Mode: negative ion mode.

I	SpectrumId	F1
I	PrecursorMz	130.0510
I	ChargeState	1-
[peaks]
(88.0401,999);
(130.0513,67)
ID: [M-H]- of C5H9NO3, probably N-acetylalanine, CC(=O)NC(C)C(=O)O. This scan alone may not settle the call. (p = 0.73). tR 2.2 min. CE 40.
Peak assignments: 130.0513: C5H8NO3- precursor | 88.0401: C3H6NO2- loss of C2H2O
Candidates for C5H9NO3 [M-H]-, with the chance of each: N-acetylalanine, CC(=O)NC(C)C(=O)O (73%) | none of these (27%)

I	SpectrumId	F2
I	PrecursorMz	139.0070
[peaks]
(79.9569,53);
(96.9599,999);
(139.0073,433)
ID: C3H7O4S-; most likely C3H8O4S as [M-H]-. No structure assigned. (p = 0.84). tR 2.2 min. CE 40.
Peak assignments: 139.0073: C3H7O4S- precursor | 96.9599: HO4S- loss of C3H6
Candidates for C3H8O4S [M-H]-, with the chance of each: propan-2-yl hydrogen sulfate, CC(C)OS(=O)(=O)O (24%) | propyl hydrogen sulfate, CCCOS(=O)(=O)O (21%) | 2-hydroxypropane-1-sulfonic acid, CC(O)CS(=O)(=O)O (5%) | none of these (50%)

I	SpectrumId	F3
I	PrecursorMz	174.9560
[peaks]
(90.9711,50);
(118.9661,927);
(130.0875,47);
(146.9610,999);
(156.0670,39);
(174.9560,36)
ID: Probably not a sample metabolite as such: calcium adduct ion, CaC3H3O6-. (p = 0.89). tR 2.2 min. CE 40.

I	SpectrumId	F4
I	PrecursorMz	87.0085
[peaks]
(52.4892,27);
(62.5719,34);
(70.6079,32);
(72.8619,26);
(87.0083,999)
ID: Best ion formula, uncertain: C3H3O3-. This scan alone may not settle the call. tR 2.2 min. CE 40.

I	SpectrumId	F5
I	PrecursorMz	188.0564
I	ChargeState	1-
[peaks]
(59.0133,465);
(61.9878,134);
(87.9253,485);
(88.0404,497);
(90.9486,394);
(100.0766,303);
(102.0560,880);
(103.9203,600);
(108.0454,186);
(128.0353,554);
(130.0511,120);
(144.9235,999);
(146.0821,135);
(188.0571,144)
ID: Composition C7H10NO5-; not identified further. (p = 1.00). tR 2.2 min. CE 40.
Peak assignments: 188.0571: C7H10NO5- precursor | 130.0511: C5H8NO3- loss of C2H2O2 | 128.0353: C5H6NO3- loss of C2H4O2 | 108.0454: C6H6NO- loss of CH4O4 | 102.0560: C4H8NO2- loss of C3H2O3 | 100.0766: C5H10NO- loss of C2O4 | 88.0404: C3H6NO2- loss of C4H4O3 | 59.0133: C2H3O2- loss of C5H7NO3

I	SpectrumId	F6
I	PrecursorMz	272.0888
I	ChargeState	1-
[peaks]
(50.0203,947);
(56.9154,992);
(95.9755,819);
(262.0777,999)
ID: Composition C10H14N3O6-; not identified further. This scan alone may not settle the call. Some main peaks are unassigned, so the spectrum may be mixed. tR 2.2 min. CE 40.

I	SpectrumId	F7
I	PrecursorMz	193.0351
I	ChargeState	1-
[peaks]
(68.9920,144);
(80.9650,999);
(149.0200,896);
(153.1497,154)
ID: Composition C6H9O7-; not identified further. This ion alone may not settle the call. Some main peaks are unassigned, so the spectrum may be mixed. tR 2.3 min. CE 40.

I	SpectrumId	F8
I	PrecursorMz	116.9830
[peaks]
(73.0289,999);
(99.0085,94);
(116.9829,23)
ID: Best ion formula, uncertain: C3HO5-. Some main peaks are unassigned, so the spectrum may be mixed. The spectrum may be mixed. tR 2.3 min. CE 40.

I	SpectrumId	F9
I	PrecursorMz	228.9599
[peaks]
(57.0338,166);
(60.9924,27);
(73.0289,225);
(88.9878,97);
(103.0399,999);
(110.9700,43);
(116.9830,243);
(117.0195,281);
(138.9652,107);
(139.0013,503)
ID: Reads as inorganic or metal-containing ion. This scan alone may not settle the call. (p = 0.78) The spectrum may be mixed. tR 2.3 min. CE 40.

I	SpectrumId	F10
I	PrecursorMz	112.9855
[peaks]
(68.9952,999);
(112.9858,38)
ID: [M-H]- of C2HF3O2, probably Trifluoroacetic acid, O=C(O)C(F)(F)F. (p = 0.70). tR 2.3 min. CE 40.
Peak assignments: 112.9858: C2F3O2- precursor | 68.9952: CF3- loss of CO2
Candidates for C2HF3O2 [M-H]-, with the chance of each: Trifluoroacetic acid, O=C(O)C(F)(F)F (70%) | none of these (30%)

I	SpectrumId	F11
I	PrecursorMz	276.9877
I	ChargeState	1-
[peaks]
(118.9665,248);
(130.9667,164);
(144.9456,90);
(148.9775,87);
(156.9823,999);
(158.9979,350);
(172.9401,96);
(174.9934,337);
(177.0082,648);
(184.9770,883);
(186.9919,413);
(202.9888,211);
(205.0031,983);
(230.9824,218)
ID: Reads as metal adduct ion. (p = 0.73). tR 2.3 min. CE 40.

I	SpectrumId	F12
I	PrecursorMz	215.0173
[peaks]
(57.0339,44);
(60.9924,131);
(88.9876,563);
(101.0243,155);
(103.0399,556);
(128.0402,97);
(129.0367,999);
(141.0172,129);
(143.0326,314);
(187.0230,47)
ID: C6H8NaO7-; most likely C5H8O5 as [M-H+HCOONa]-. No structure assigned. This ion alone may not settle the call. (p = 0.92). tR 2.3 min. CE 40.
Peak assignments: 187.0230: C5H8NaO6- loss of CO | 143.0326: C4H8NaO4- loss of C2O3 | 141.0172: C4H6NaO4- loss of C2H2O3 | 103.0399: C4H7O3- loss of C2HNaO4 | 101.0243: C4H5O3- loss of C2H3NaO4 | 88.9876: C2HO4- loss of C4H7NaO3 | 60.9924: CHO3- loss of C5H7NaO4 | 57.0339: C3H5O- loss of C3H3NaO6

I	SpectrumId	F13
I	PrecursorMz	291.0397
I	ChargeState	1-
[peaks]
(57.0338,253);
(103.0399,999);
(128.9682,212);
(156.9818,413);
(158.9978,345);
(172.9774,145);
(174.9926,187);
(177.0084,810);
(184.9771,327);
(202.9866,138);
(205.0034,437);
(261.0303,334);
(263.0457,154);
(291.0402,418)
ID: Losses from the precursor: CO to 263.0457, CH2O to 261.0303, C5H8O4 to 158.9978. Formula candidates: C7H17O8P2- (65% of fragment height). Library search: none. tR 2.3 min. CE 40.

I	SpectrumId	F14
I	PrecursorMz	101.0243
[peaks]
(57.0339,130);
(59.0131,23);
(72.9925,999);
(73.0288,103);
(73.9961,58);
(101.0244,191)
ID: Best ion formula, uncertain: C4H5O3-. (p = 0.67). tR 2.3 min. CE 40.
Peak assignments: 101.0244: C4H5O3- precursor | 73.0288: C3H5O2- loss of CO | 72.9925: C2HO3- loss of C2H4 | 57.0339: C3H5O- loss of CO2

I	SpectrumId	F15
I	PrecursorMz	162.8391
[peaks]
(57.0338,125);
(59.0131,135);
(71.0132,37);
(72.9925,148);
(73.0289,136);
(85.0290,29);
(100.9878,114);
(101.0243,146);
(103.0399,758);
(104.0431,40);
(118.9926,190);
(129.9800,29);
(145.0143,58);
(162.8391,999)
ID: No formula scored well. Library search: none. tR 2.3 min. CE 40.

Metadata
Source: Canis lupus familiaris
Acquired on: Thermo Q Exactive Orbitrap
Study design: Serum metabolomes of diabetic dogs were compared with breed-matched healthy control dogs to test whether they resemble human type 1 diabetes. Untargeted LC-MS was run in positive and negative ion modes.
Material: serum
Sample: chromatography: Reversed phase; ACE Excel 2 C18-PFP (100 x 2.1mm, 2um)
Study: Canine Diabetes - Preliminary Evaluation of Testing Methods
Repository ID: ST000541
